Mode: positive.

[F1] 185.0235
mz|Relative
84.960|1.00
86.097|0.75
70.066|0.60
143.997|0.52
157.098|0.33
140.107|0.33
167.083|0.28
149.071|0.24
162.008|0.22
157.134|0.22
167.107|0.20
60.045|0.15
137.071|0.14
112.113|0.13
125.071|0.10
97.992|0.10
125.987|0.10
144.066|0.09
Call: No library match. No formula scored well. Small ions: 60.045 C2H6NO+. Retention 9.6 min.

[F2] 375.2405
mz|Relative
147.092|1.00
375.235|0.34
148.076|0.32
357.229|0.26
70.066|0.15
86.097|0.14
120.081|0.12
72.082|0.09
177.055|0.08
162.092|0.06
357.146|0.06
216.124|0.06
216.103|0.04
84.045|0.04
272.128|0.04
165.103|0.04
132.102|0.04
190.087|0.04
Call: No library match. No formula scored well. Small ions: 147.092 C9H11N2+, 120.081 C8H10N+, 86.097 C5H12N+, 72.082 C4H10N+, 70.066 C4H8N+. Often a marker: 70.066 (proline immonium); isomers are possible. Retention 9.6 min.

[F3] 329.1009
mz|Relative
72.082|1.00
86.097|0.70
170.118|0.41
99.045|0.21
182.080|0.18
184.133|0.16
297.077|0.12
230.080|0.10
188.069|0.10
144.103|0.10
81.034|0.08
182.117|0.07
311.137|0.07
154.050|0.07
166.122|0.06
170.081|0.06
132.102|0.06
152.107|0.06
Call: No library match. No formula scored well. Neutral losses: CH4O to 297.077. Small ions: 170.118 C9H16NO2+, 144.103 C7H14NO2+, 99.045 C5H7O2+, 86.097 C5H12N+, 81.034 C5H5O+, 72.082 C4H10N+. Often a marker: 86.097 (leucine or isoleucine immonium); isomers are possible. Retention 9.6 min.

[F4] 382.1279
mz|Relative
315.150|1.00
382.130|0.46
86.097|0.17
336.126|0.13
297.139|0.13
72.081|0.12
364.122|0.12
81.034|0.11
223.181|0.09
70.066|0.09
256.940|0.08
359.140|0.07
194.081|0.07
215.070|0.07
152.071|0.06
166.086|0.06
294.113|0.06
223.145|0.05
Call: The ion is C21H20NO6+. This scan alone may not settle the call. Retention 9.6 min.

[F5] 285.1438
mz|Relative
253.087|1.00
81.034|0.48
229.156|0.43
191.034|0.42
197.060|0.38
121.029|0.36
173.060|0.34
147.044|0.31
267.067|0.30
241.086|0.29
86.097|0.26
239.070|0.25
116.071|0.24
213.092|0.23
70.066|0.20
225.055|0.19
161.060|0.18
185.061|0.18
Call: Reads as calcium adduct ion (CaC13H27NOS+). Retention 9.6 min.

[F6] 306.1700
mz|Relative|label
260.129|1.00|C15H18NO3+
306.171|0.70|precursor
288.124|0.48|
192.102|0.33|C11H14NO2+
242.118|0.33|C15H16NO2+
278.188|0.27|
166.087|0.21|C9H12NO2+
270.113|0.17|
120.082|0.12|C8H10N+
187.076|0.10|C12H11O2+
217.087|0.08|C13H13O3+
216.102|0.08|C13H14NO2+
228.102|0.08|C14H14NO2+
211.143|0.07|
261.130|0.07|
81.034|0.06|C5H5O+
260.095|0.06|
288.198|0.06|
Call: Best ion formula, uncertain: C17H24NO4+. Retention 9.6 min.

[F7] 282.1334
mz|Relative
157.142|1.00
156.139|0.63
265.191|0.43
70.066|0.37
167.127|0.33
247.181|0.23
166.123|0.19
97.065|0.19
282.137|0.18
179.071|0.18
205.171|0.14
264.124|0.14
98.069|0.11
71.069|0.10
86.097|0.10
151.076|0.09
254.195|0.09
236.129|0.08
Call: Best ion formula, uncertain: C14H20NO5+. Retention 9.6 min.

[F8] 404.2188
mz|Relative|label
140.071|1.00|C7H10NO2+
72.082|0.77|C4H10N+
261.160|0.64|C15H21N2O2+
86.097|0.40|C5H12N+
116.071|0.34|C5H10NO2+
369.181|0.32|
112.076|0.31|C6H10NO+
70.066|0.31|C4H8N+
404.220|0.26|precursor
120.081|0.22|C8H10N+
230.117|0.16|
246.112|0.15|
194.117|0.14|
359.196|0.13|
211.144|0.09|C11H19N2O2+
162.091|0.09|
309.124|0.08|C18H17N2O3+
244.135|0.08|
Call: C21H30N3O5+; most likely C21H29N3O5 as [M+H]+. No structure assigned. Retention 9.6 min.

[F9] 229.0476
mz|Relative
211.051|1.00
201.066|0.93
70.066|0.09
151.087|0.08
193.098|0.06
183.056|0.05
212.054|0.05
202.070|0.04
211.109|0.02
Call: Best ion formula, uncertain: C11H10NaO4+. Another ion of the same compound would help confirm this. Retention 9.6 min.

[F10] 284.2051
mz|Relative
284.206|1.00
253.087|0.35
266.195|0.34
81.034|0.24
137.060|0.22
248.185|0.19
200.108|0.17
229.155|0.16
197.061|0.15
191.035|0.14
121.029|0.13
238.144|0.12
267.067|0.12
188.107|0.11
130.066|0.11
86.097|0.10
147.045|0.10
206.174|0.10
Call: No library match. No formula scored well. Neutral losses: 2 H2O to 248.185. Small ions: 86.097 C5H12N+, 81.034 C5H5O+. Often a marker: 86.097 (leucine or isoleucine immonium); isomers are possible. Retention 9.6 min.

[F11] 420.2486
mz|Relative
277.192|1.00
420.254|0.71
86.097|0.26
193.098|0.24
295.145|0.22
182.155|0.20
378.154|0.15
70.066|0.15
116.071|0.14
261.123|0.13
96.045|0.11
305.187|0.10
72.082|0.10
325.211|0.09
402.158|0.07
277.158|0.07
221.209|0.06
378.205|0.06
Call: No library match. No formula scored well. Small ions: 116.071 C5H10NO2+, 96.045 C5H6NO+, 86.097 C5H12N+, 72.082 C4H10N+, 70.066 C4H8N+. Often a marker: 86.097 (leucine or isoleucine immonium), 70.066 (proline immonium); isomers are possible. Retention 9.6 min.

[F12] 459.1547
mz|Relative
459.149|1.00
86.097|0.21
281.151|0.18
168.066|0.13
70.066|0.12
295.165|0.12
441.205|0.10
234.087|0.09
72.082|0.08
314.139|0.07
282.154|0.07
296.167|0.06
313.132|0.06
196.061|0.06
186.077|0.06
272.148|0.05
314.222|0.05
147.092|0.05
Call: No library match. No formula scored well. Small ions: 168.066 C8H10NO3+, 147.092 C9H11N2+, 86.097 C5H12N+, 72.082 C4H10N+, 70.066 C4H8N+. Often a marker: 86.097 (leucine or isoleucine immonium), 70.066 (proline immonium); isomers are possible. Retention 9.6 min.

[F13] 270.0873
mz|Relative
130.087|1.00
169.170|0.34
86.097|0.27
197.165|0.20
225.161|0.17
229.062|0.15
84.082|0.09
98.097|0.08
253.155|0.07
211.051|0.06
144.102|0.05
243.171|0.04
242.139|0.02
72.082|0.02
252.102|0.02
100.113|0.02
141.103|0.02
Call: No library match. No formula scored well. Small ions: 130.087 C6H12NO2+, 86.097 C5H12N+, 84.082 C5H10N+. Often a marker: 86.097 (leucine or isoleucine immonium); isomers are possible. Retention 9.6 min.

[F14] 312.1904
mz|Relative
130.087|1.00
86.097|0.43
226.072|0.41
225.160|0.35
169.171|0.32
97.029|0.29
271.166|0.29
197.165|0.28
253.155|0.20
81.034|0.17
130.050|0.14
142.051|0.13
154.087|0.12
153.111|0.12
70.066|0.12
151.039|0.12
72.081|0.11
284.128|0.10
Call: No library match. No formula scored well. Small ions: 169.171 C10H21N2+, 154.087 C8H12NO2+, 130.087 C6H12NO2+, 97.029 C5H5O2+, 86.097 C5H12N+, 81.034 C5H5O+, 72.081 C4H10N+, 70.066 C4H8N+. Often a marker: 86.097 (leucine or isoleucine immonium); isomers are possible. Retention 9.6 min.

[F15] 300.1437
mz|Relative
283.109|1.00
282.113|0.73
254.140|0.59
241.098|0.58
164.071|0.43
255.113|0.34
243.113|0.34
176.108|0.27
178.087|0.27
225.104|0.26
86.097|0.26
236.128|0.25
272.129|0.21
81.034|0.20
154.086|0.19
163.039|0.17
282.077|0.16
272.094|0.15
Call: Best ion formula, uncertain: C14H22NO6+. This scan alone may not settle the call. Retention 9.6 min.

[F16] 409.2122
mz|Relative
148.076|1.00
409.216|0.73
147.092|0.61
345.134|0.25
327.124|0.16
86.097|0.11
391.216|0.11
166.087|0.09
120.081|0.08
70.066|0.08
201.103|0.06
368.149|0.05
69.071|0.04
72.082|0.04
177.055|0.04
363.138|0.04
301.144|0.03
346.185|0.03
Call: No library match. Ranked ion formulas (unconfirmed): C24H29N2O4+ (68% of fragment height). The first would be C24H28N2O4 as [M+H]+. If C24H29N2O4+: peaks explained: 201.103 C12H13N2O+, 166.087 C9H12NO2+, 148.076 C9H10NO+, 147.092 C9H11N2+, 120.081 C8H10N+, 86.097 C5H12N+, 70.066 C4H8N+, 69.071 C5H9+. Retention 9.6 min.

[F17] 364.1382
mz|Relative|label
205.170|1.00|
251.176|0.41|
186.055|0.41|C11H8NO2+
120.081|0.38|C8H10N+
214.086|0.37|
86.097|0.36|C5H12N+
256.097|0.27|
166.087|0.26|C9H12NO2+
336.124|0.25|
158.060|0.25|C10H8NO+
190.086|0.24|C11H12NO2+
346.130|0.23|C18H20NO6+
70.066|0.21|C4H8N+
235.061|0.21|C12H11O5+
268.134|0.21|C17H18NO2+
346.174|0.18|
81.034|0.18|C5H5O+
150.055|0.18|C8H8NO2+
Call: C18H22NO7+; most likely C18H21NO7 as [M+H]+. No structure assigned. Retention 9.6 min.

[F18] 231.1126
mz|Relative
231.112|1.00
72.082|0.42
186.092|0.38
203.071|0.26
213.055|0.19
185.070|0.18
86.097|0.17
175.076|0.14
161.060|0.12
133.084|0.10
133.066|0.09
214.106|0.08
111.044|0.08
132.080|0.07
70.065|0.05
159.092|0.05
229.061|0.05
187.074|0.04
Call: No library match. No formula scored well. Neutral losses: CH3NO to 186.092. Small ions: 86.097 C5H12N+, 72.082 C4H10N+, 70.065 C4H8N+. Often a marker: 86.097 (leucine or isoleucine immonium); isomers are possible. Retention 9.6 min.

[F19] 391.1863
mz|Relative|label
345.134|1.00|C19H21O6+
327.124|0.65|C19H19O5+
301.146|0.26|C18H21O4+
120.081|0.21|C8H10N+
147.092|0.14|C9H11N2+
70.066|0.14|C4H8N+
309.114|0.11|C19H17O4+
166.087|0.11|C9H12NO2+
198.113|0.11|C10H16NO3+
86.097|0.10|C5H12N+
166.051|0.10|C8H8NO3+
319.155|0.09|C18H23O5+
180.102|0.07|C10H14NO2+
350.140|0.07|
363.145|0.07|
121.085|0.07|
283.135|0.07|C18H19O3+
167.090|0.06|
Call: Best ion formula, uncertain: C20H27N2O6+. Retention 9.6 min.

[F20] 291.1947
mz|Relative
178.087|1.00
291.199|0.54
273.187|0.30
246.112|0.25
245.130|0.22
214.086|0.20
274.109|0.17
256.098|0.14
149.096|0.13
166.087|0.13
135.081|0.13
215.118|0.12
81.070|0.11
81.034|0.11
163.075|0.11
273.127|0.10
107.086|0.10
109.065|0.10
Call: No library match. No formula scored well. Neutral losses: H2O to 273.187. Small ions: 149.096 C10H13O+, 135.081 C9H11O+, 109.065 C7H9O+, 107.086 C8H11+, 81.070 C6H9+, 81.034 C5H5O+. Retention 9.6 min.

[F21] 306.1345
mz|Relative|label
261.132|1.00|
192.102|0.73|C11H14NO2+
120.081|0.50|C8H10N+
264.149|0.48|
243.122|0.31|
289.125|0.30|
166.087|0.28|C9H12NO2+
95.050|0.21|C6H7O+
220.098|0.20|C12H14NO3+
86.097|0.19|C5H12N+
81.034|0.19|C5H5O+
149.097|0.18|C10H13O+
81.071|0.18|C6H9+
72.082|0.18|C4H10N+
190.086|0.17|
95.086|0.16|C7H11+
261.161|0.16|
262.108|0.15|C14H16NO4+
Call: Best ion formula, uncertain: C16H20NO5+. This scan alone may not settle the call. Retention 9.6 min.

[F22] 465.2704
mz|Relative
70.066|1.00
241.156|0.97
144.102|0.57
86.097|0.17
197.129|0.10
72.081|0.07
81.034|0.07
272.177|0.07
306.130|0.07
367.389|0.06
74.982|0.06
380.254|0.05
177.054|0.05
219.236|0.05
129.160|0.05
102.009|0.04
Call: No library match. Ranked ion formulas (unconfirmed): C23H37N4O6+ (77% of fragment height). Small ions: 144.102 C7H14NO2+, 86.097 C5H12N+, 81.034 C5H5O+, 72.081 C4H10N+, 70.066 C4H8N+. Often a marker: 86.097 (leucine or isoleucine immonium), 70.066 (proline immonium); isomers are possible. Retention 9.6 min.

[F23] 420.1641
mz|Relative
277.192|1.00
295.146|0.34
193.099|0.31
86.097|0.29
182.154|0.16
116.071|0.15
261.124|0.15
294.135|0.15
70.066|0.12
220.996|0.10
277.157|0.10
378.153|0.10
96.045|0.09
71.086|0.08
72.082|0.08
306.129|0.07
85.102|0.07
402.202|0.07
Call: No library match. No formula scored well. Small ions: 116.071 C5H10NO2+, 96.045 C5H6NO+, 86.097 C5H12N+, 85.102 C6H13+, 72.082 C4H10N+, 70.066 C4H8N+. Often a marker: 86.097 (leucine or isoleucine immonium); isomers are possible. Retention 9.6 min.

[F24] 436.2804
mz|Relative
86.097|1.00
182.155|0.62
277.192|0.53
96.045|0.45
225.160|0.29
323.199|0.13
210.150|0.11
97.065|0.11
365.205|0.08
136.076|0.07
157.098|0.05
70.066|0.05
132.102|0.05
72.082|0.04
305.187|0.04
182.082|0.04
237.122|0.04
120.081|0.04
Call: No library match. Ranked ion formulas (unconfirmed): C23H38N3O5+ (91% of fragment height). The first would be C23H37N3O5 as [M+H]+. If C23H38N3O5+: fragment formulas: 323.199 C17H27N2O4+, 305.187 C17H25N2O3+, 277.192 C16H25N2O2+, 225.160 C12H21N2O2+, 210.150 C12H20NO2+, 182.155 C11H20NO+, 182.082 C9H12NO3+, 157.098 C7H13N2O2+, 136.076 C8H10NO+, 132.102 C6H14NO2+, 97.065 C6H9O+, 96.045 C5H6NO+, 86.097 C5H12N+, 72.082 C4H10N+, 70.066 C4H8N+. Retention 9.6 min.

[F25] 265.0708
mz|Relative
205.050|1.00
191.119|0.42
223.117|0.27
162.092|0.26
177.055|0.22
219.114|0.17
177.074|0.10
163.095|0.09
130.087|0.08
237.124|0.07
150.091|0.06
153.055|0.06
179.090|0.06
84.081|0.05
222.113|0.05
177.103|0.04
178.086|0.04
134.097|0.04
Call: Best ion formula, uncertain: C13H13O6+. Retention 9.6 min.

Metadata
Source given for the study: cereal vinegar sediment (food)
Acquired on: Q Exactive HF-X
Preparation in this study: 100 mg sediment extracted with 80% methanol containing 2-chlorophenylalanine, bead grinding, ultrasonication, centrifugation, 0.22 um filtration. Vanquish UHPLC, HSS T3 column, Q Exactive HF-X, positive mode, DDA HCD.
Sample: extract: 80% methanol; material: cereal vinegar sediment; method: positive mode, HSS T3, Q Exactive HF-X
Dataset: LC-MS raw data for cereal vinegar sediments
Tags: cereal vinegar sediment, LC-MS
MassIVE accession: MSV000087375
